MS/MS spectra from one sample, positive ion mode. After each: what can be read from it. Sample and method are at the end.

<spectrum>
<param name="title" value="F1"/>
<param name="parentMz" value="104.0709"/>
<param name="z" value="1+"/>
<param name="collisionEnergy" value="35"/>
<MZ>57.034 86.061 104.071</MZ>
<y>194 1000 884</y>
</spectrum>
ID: Tentative composition C4H10NO2+. Observed at 26.6 min.
Fragment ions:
57.034 C3H5O+ (loss of CH5NO)
86.061 C4H8NO+ (loss of H2O)
104.071 C4H10NO2+ (precursor)

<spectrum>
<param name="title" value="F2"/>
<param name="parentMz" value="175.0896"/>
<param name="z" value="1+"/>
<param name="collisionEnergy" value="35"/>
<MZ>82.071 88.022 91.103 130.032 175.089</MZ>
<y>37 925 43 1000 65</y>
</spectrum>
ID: Tentative composition C7H15N2OS+. Observed at 26.5 min.
Fragment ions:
88.022 C3H6NS+ (loss of C4H9NO)
130.032 C5H8NOS+ (loss of C2H7N)
175.089 C7H15N2OS+ (precursor)

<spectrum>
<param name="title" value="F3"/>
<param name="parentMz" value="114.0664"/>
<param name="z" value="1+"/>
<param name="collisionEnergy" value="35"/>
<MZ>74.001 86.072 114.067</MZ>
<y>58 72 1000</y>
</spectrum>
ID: The ion is C4H8N3O+. A better scan would help confirm this. Observed at 26.6 min.

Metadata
Organism: Mus musculus
MS platform: Thermo Q Exactive Orbitrap
Preparation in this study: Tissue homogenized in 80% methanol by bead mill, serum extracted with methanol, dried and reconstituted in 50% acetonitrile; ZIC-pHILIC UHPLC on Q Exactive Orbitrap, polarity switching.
Genotype: wild type dam
Health: normal pregnancy (euglycemic)
Time: embryonic day 15
Treatment: 13C-glucose infusion of dam for 3 hours
Material: fetal brain
Project: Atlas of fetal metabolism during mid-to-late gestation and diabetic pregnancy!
